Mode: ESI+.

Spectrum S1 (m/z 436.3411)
57.0700 [14] C4H9+,
71.0855 [19] C5H11+,
138.0083 [3],
149.0229 [100] C8H5O3+,
150.0267 [5],
167.0334 [17] C8H7O4+
Interpretation: C26H46NO4+; most likely C26H42O4 as [M+NH4]+. No structure assigned. Likely class: Benzene and substituted derivatives. Estimated probability 0.92. Retention time: 1.9 min.
Candidates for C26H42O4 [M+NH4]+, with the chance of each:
- Dinonyl phthalate, CCCCCCCCCOC(=O)c1ccccc1C(=O)OCCCCCCCCC: 0.11
- Octyl decyl phthalate, CCCCCCCCCCOC(=O)c1ccccc1C(=O)OCCCCCCCC: 0.05
- 1-O-heptyl 2-O-undecyl benzene-1,2-dicarboxylate, CCCCCCCCCCCOC(=O)c1ccccc1C(=O)OCCCCCCC: 0.04
- bis(2-ethylheptyl) benzene-1,2-dicarboxylate, CCCCCC(CC)COC(=O)c1ccccc1C(=O)OCC(CC)CCCCC: 0.03
- none of these: 0.77

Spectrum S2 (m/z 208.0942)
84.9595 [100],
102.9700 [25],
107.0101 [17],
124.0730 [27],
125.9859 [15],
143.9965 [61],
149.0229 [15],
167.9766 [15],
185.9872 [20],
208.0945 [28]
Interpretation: Tentative composition C9H15NNaO3+. Another ion of the same compound would help confirm this. Much of the strong signal is not assigned to this ion. Retention time: 1.9 min.

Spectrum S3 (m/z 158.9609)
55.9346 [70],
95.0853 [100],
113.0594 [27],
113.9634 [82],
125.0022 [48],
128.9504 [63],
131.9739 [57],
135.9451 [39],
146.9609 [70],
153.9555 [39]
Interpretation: Probably not a sample metabolite as such: iron adduct ion, FeC3H5NO3+. Estimated probability 0.97. Retention time: 1.9 min.

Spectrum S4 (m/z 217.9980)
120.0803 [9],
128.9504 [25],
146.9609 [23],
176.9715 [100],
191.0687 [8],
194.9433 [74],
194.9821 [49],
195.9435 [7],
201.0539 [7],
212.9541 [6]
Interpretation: Probably not a sample metabolite as such: iron adduct ion, FeC5H10N2O4+. Estimated probability 0.85. Retention time: 1.9 min.

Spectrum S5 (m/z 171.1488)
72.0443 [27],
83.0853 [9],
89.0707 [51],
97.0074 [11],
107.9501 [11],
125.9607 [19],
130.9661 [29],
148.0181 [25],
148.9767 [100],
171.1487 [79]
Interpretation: Tentative composition C9H19N2O+. Much of the strong signal is not assigned to this ion. Retention time: 1.9 min.

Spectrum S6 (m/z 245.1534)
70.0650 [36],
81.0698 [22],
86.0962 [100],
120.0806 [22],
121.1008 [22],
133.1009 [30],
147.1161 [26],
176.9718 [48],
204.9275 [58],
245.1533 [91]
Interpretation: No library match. Formula: undetermined. By mass alone: 147.1161 C11H15+, 133.1009 C10H13+, 121.1008 C9H13+, 86.0962 C5H12N+, 81.0698 C6H9+, 70.0650 C4H8N+. Retention time: 2.0 min.

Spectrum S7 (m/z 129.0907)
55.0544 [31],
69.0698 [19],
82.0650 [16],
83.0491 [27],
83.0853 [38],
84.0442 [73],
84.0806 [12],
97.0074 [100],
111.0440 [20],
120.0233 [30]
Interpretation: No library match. Formula: undetermined. Neutral losses: CH2O2 to 83.0853, C2H6O to 83.0491, C2H4O2 to 69.0698. By mass alone: 84.0806 C5H10N+, 84.0442 C4H6NO+, 83.0853 C6H11+, 83.0491 C5H7O+, 82.0650 C5H8N+, 69.0698 C5H9+, 55.0544 C4H7+. Retention time: 2.0 min.

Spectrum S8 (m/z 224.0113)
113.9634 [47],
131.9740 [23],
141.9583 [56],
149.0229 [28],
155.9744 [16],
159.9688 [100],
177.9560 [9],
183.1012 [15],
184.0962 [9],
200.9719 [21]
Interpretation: Probably not a sample metabolite as such: iron adduct ion, FeC7H10N3O2+. Estimated probability 0.88. Retention time: 1.9 min.

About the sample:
Acquired on: Q Exactive
Study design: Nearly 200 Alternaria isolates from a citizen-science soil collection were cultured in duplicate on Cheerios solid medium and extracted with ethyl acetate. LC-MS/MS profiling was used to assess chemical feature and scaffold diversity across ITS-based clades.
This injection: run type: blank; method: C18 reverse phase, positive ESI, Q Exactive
Dataset: Chemical and Genetic Fungal Diversity
MassIVE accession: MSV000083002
